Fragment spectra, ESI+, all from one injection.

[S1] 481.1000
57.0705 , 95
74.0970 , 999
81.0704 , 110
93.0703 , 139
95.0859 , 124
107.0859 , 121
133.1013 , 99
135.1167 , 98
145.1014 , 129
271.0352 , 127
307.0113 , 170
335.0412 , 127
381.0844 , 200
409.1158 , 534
Low-mass fragments fit 107.0859 C8H11+, 95.0859 C7H11+, 93.0703 C7H9+, 81.0704 C6H9+. RT = 268 s

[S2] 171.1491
55.0550 , 146 C4H7+
57.0342 , 706 C3H5O+
72.0450 , 907 C3H6NO+ (C6H13N lost)
83.0860 , 278 C6H11+ (C3H8N2O lost)
89.0713 , 999 C3H9N2O+ (C6H10 lost)
131.0855 , 352
132.0806 , 235
143.0855 , 254
145.1007 , 201
146.0813 , 401
148.9775 , 165
149.9401 , 166
156.0934 , 187
171.1492 , 783 C9H19N2O+ (precursor)
Ion C9H19N2O+, likely [M+H]+ of C9H18N2O; structure open. RT = 269 s

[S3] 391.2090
57.0706 , 86 C4H9+
74.0970 , 377
81.0703 , 149 C6H9+
93.0704 , 101 C7H9+
95.0858 , 115 C7H11+
105.0702 , 92 C8H9+
107.0861 , 111 C8H11+
119.0859 , 107 C9H11+
121.1015 , 100
133.1011 , 86
149.0235 , 87 C8H5O3+
373.2006 , 138
375.2156 , 180
391.2094 , 999 C20H32NaO6+ (precursor)
Ion C20H32NaO6+, likely [M+Na]+ of C20H32O6; structure open. RT = 269 s

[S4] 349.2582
67.0549 , 453 C5H7+
69.0706 , 375 C5H9+
74.0970 , 999
81.0704 , 784 C6H9+
93.0703 , 527 C7H9+
95.0859 , 790 C7H11+
105.0703 , 300 C8H9+
107.0858 , 546 C8H11+
109.1015 , 587 C8H13+
119.0856 , 408 C9H11+
121.1012 , 521
133.1013 , 402
135.1166 , 361
217.2541 , 375
Tentative composition C18H37O6+. RT = 270 s.
Chance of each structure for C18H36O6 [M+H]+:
  9,10,12,13-Tetrahydroxyoctadecanoic acid, CCCCCC(O)C(O)CC(O)C(O)CCCCCCCC(=O)O (14%)
  Tetrasclerol E, CCCC(O)C(O)CCC(O)C(O)CCCCCCCCC(=O)O (4%)
  something else (82%)

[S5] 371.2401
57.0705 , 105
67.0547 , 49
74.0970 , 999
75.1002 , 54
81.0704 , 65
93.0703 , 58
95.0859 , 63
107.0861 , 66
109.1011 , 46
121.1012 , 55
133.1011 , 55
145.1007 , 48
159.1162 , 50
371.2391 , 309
Low-mass fragments fit 95.0859 C7H11+, 93.0703 C7H9+, 81.0704 C6H9+, 74.0970 C4H12N+. RT = 271 s

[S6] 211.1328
69.0705 , 209 C5H9+
71.0497 , 179 C4H7O+
95.0860 , 102 C7H11+
107.0859 , 86 C8H11+
111.0444 , 191 C6H7O2+
123.0805 , 999 C8H11O+ (C4H8O2 lost)
124.0840 , 90
125.0962 , 166 C8H13O+ (C4H6O2 lost)
151.1116 , 146 C10H15O+ (C2H4O2 lost)
153.0909 , 796 C9H13O2+ (C3H6O lost)
157.1013 , 96 C12H13+ (3 H2O lost)
165.1276 , 124 C11H17O+ (CH2O2 lost)
193.1585 , 262
211.1319 , 714 C12H19O3+ (precursor)
Ion C12H19O3+, likely [M+H]+ of C12H18O3; structure open. RT = 271 s

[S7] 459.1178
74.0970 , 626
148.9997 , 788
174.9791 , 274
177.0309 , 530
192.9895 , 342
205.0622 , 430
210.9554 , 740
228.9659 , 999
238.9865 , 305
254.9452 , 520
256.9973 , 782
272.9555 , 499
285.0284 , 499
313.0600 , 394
Losses from the precursor: C6H10O4 to 313.0600. RT = 272 s

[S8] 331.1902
69.0705 , 217 C5H9+
74.0970 , 415
81.0703 , 344 C6H9+
93.0703 , 251 C7H9+
95.0859 , 683 C7H11+
107.0858 , 308 C8H11+
109.1015 , 314 C8H13+
121.1012 , 210
187.1118 , 215 C13H15O+
211.1117 , 755 C15H15O+
267.1740 , 999 C19H23O+ (CH2O2 + H2O lost)
269.1889 , 244
285.1843 , 537 C19H25O2+ (CH2O2 lost)
331.1857 , 349
Ion C20H27O4+, likely [M+H]+ of C20H26O4; structure open. RT = 272 s.
Chance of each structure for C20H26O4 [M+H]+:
  15-Hydroxy-7-oxodehydroabietic acid, CC(C)(O)c1ccc2c(c1)C(=O)CC1C(C)(C(=O)O)CCCC21C (34%)
  C=C1C(=O)C23CCC4C(C)(C(=O)O)CCCC4(C)C2=CCC1(O)C3 (9%)
  C=C(CO)c1ccc2c(c1)C(O)CC1C(C)(C(=O)O)CCCC21C (7%)
  C=C1C(=O)C23CC1CC=C2C1(C)CCCC(C)(C(=O)O)C1C(O)C3 (4%)
  something else (46%)

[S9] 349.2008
74.0970 , 591
81.0704 , 547 C6H9+
93.0703 , 402 C7H9+
95.0860 , 754 C7H11+
107.0857 , 523 C8H11+
109.1015 , 627 C8H13+
119.0857 , 349 C9H11+
121.0649 , 999 C8H9O+
121.1014 , 388
161.0961 , 500 C11H13O+
243.1734 , 599
285.1844 , 411 C19H25O2+ (CH2O2 + H2O lost)
331.1892 , 574
349.2021 , 687 C20H29O5+ (precursor)
Ion C20H29O5+, likely [M+H]+ of C20H28O5; structure open. RT = 272 s

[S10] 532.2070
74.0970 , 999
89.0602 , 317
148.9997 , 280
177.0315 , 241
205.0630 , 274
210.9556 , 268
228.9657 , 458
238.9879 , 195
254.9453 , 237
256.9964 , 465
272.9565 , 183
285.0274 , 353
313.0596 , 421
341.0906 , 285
Low-mass fragments fit 89.0602 C4H9O2+. RT = 272 s

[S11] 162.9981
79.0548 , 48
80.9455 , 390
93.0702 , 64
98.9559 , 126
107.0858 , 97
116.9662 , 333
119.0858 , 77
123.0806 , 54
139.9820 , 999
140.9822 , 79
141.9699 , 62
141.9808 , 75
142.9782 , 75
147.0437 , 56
Reads as inorganic or metal-containing ion. RT = 273 s

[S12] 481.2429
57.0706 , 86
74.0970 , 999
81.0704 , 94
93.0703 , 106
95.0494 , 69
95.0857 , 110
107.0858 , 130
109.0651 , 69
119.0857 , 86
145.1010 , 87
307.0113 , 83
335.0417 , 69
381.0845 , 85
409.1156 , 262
Composition C25H37O9+; not identified further. Another ion of the same compound would help confirm this. Some main peaks are unassigned, so the spectrum may be mixed. RT = 273 s

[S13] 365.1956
71.0496 , 160 C4H7O+
74.0970 , 999
81.0703 , 204 C6H9+
93.0701 , 167 C7H9+
95.0858 , 198 C7H11+
107.0858 , 227 C8H11+
119.0855 , 148 C9H11+
121.1013 , 161
133.1009 , 155
159.1165 , 150
171.1168 , 255 C13H15+
185.1321 , 154 C14H17+
213.1277 , 227 C15H17O+
231.1015 , 247 C14H15O3+
Ion C20H29O6+, likely [M+H]+ of C20H28O6; structure open. RT = 274 s

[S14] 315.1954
74.0969 , 490
81.0704 , 496 C6H9+
95.0859 , 724 C7H11+
107.0857 , 475 C8H11+
109.1015 , 614 C8H13+
119.0857 , 460 C9H11+
121.1013 , 523
145.1012 , 525
147.1167 , 519
149.0964 , 914 C10H13O+
187.1115 , 759 C13H15O+
211.1481 , 470 C16H19+
269.1893 , 536 C19H25O+ (CH2O2 lost)
315.1949 , 999 C20H27O3+ (precursor)
[M+H]+ of C20H26O3; a weak lead is CC(C)c1ccc2c(c1)C(=O)CC1C(C)(C(=O)O)CCCC21C or something close to it. Likely class: Prenol lipids. RT = 275 s.
Chance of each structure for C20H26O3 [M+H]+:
  CC(C)c1ccc2c(c1)C(=O)CC1C(C)(C(=O)O)CCCC21C (9%)
  12-Oxograndiflorenic acid, C=C1CC23CCC4C(C)(C(=O)O)CCCC4(C)C2=CC(=O)C1C3 (6%)
  CC(C)c1ccc2c(c1)C(=O)CC1C(C)(OC=O)CCCC21C (6%)
  something else (79%)

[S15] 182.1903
55.0549 , 64 C4H7+
72.9377 , 32
83.0860 , 209 C6H11+ (C6H13N lost)
90.9481 , 19
97.9693 , 17
100.1124 , 234 C6H14N+ (C6H10 lost)
101.1157 , 16
113.9639 , 102
131.9742 , 36
141.9583 , 16
143.0854 , 26
157.1011 , 22
159.9691 , 31
182.1902 , 999 C12H24N+ (precursor)
Composition C12H24N+; not identified further. This scan alone may not settle the call. RT = 275 s

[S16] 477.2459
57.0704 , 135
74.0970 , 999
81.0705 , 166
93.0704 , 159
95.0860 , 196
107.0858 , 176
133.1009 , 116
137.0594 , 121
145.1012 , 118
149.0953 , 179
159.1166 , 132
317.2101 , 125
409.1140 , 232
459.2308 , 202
Low-mass fragments fit 107.0858 C8H11+, 95.0860 C7H11+, 93.0704 C7H9+, 57.0704 C4H9+. RT = 275 s

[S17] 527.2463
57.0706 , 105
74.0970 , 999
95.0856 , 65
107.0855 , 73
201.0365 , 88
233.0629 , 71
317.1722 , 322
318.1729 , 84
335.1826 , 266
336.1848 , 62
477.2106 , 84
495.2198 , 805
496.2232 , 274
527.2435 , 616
Losses from the precursor: CH4O to 495.2198. Low-mass fragments fit 107.0855 C8H11+, 95.0856 C7H11+. RT = 276 s

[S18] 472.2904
57.0705 , 111 C4H9+
74.0970 , 999 C4H12N+
81.0704 , 74 C6H9+
93.0703 , 75 C7H9+
95.0497 , 60 C6H7O+
95.0859 , 106 C7H11+
105.0702 , 60 C8H9+
107.0858 , 100 C8H11+
109.1013 , 71 C8H13+
119.0852 , 93 C9H11+
121.1010 , 82
133.1014 , 68
145.1011 , 54
149.0960 , 54 C10H13O+
Tentative composition C24H42NO8+. RT = 276 s

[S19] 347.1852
74.0970 , 491
95.0860 , 569 C7H11+
107.0859 , 600 C8H11+
109.1014 , 971 C8H13+
121.1014 , 866
133.1012 , 468
147.0805 , 448 C10H11O+
193.0858 , 645 C11H13O3+
283.1681 , 690
285.1841 , 999
301.1788 , 455
303.1947 , 588
331.1905 , 620
347.1841 , 557 C20H27O5+ (precursor)
Composition C20H27O5+; not identified further. RT = 276 s

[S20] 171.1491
57.0342 , 699 C3H5O+
72.0450 , 904 C3H6NO+ (C6H13N lost)
83.0860 , 286 C6H11+ (C3H8N2O lost)
89.0714 , 999 C3H9N2O+ (C6H10 lost)
117.0704 , 179
131.0855 , 315
132.0804 , 212
143.0853 , 233
145.1008 , 256
146.0811 , 389
148.9767 , 160
149.9404 , 176
156.0933 , 175
171.1490 , 818 C9H19N2O+ (precursor)
Ion C9H19N2O+, likely [M+H]+ of C9H18N2O; structure open. RT = 276 s

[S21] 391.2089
74.0970 , 888
81.0704 , 218 C6H9+
95.0860 , 188 C7H11+
107.0858 , 237 C8H11+
109.0651 , 152 C7H9O+
109.1015 , 147 C8H13+
119.0857 , 176 C9H11+
121.1013 , 180
133.1013 , 150
135.0807 , 136 C9H11O+
218.2233 , 165
373.1978 , 177 C20H30NaO5+ (H2O lost)
375.2163 , 253
391.2100 , 999 C20H32NaO6+ (precursor)
Ion C20H32NaO6+, likely [M+Na]+ of C20H32O6; structure open. RT = 277 s

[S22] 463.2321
57.0706 , 123 C4H9+
74.0970 , 999
81.0702 , 179 C6H9+
93.0703 , 214 C7H9+
95.0860 , 197 C7H11+
105.0703 , 126 C8H9+
107.0858 , 194 C8H11+
109.0646 , 119 C7H9O+
109.1011 , 114 C8H13+
119.0858 , 158 C9H11+
121.1013 , 145
135.1165 , 107
145.1011 , 132
149.0962 , 124 C10H13O+
Composition C25H35O8+; not identified further. RT = 277 s

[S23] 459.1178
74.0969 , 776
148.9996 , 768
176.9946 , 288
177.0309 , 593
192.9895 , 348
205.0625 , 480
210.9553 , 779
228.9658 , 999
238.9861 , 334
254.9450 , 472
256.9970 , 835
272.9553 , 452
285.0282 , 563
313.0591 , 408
Low-mass fragments fit 74.0969 C4H12N+. RT = 277 s

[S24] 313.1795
81.0704 , 539 C6H9+
93.0702 , 334 C7H9+
95.0859 , 633 C7H11+
107.0858 , 385 C8H11+
109.1014 , 397 C8H13+
119.0857 , 382 C9H11+
121.1013 , 398
145.1010 , 334
195.1168 , 476 C15H15+
209.1323 , 391 C16H17+
235.1477 , 510 C18H19+ (C2H6O3 lost)
267.1739 , 324 C19H23O+ (CH2O2 lost)
280.1454 , 490 C19H20O2+•
313.1794 , 999 C20H25O3+ (precursor)
Composition C20H25O3+; not identified further. This scan alone may not settle the call. RT = 278 s

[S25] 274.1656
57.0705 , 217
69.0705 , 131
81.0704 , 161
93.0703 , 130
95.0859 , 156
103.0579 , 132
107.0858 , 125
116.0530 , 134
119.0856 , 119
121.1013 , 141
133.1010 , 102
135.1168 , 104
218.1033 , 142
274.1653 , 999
Losses from the precursor: C4H8 to 218.1033. Low-mass fragments fit 107.0858 C8H11+, 95.0859 C7H11+, 93.0703 C7H9+, 81.0704 C6H9+. RT = 279 s

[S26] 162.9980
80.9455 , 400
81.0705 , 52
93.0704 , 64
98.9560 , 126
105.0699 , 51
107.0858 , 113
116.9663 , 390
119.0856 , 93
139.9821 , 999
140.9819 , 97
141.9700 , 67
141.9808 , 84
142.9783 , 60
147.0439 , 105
Reads as inorganic or metal-containing ion. This scan alone may not settle the call. RT = 280 s

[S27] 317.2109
81.0704 , 831 C6H9+
95.0858 , 930 C7H11+
105.0700 , 702 C8H9+
107.0857 , 814 C8H11+
109.1015 , 724 C8H13+
119.0857 , 703 C9H11+
121.1013 , 876
145.1011 , 805
149.0961 , 695 C10H13O+
171.1168 , 999 C13H15+
197.1322 , 903 C15H17+
215.1431 , 857 C15H19O+
301.1772 , 862
317.2113 , 961 C20H29O3+ (precursor)
Ion C20H29O3+, likely [M+H]+ of C20H28O3; structure open. Likely class: Prenol lipids. RT = 280 s.
Chance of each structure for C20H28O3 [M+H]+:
  C=CC1(C)CC2CCC3C(C)(C(=O)O)CCCC3(C)C2=CC1=O (47%)
  12-hydroxy-kaura-9(11),16-dien-18-oic acid, C=C1CC23CCC4C(C)(C(=O)O)CCCC4(C)C2=CC(O)C1C3 (9%)
  CC1(C(=O)O)CCCC2(C)C3=CCC4CC3(C=C4CO)CCC12 (8%)
  CC(C)c1ccc2c(c1)C(O)CC1C(C)(C(=O)O)CCCC21C (6%)
  C=C1CC23CC1CC=C2C1(C)CCCC(C)(C(=O)O)C1CC3O (4%)
  something else (26%)

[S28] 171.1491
57.0342 , 691 C3H5O+
72.0450 , 906 C3H6NO+ (C6H13N lost)
83.0861 , 288 C6H11+ (C3H8N2O lost)
89.0714 , 999 C3H9N2O+ (C6H10 lost)
131.0857 , 378
132.0806 , 240
143.0855 , 222
145.1008 , 193
146.0811 , 432
148.9775 , 151
149.9404 , 195
150.0139 , 158
156.0933 , 213
171.1490 , 858 C9H19N2O+ (precursor)
Ion C9H19N2O+, likely [M+H]+ of C9H18N2O; structure open. RT = 282 s

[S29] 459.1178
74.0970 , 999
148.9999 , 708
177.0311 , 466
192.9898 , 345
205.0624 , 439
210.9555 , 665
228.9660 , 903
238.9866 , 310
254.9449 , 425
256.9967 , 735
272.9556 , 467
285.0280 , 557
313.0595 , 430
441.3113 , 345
Losses from the precursor: C6H10O4 to 313.0595. RT = 283 s

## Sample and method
Source given for the study: environmental samples
MS platform: Q Exactive HF
Preparation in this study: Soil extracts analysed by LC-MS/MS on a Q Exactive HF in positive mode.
Material: forest soil
Setting: forest
Method: positive mode LC-MS/MS, Q Exactive HF
Study: Tuebingen Forest Soil Meta-Metabolome
